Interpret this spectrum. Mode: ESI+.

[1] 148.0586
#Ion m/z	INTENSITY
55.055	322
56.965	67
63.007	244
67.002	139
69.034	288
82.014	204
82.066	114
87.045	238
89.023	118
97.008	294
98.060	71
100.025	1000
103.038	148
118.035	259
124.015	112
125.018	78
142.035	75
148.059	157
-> Losses from the precursor: CH3NO to 103.038. RT 6.0 min.

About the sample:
Organism: Arabidopsis thaliana
Instrument: Q Exactive
Sample metadata: extract: methanol-water (1:1); time: 6 h after wounding; setting: far-red enriched light; treatment: wounding; material: leaves; method: C18 reverse phase, positive ESI, Q Exactive; genotype: sulfotransferase 2a mutant
Study: Athaliana WT mutant 0-6h positive mode
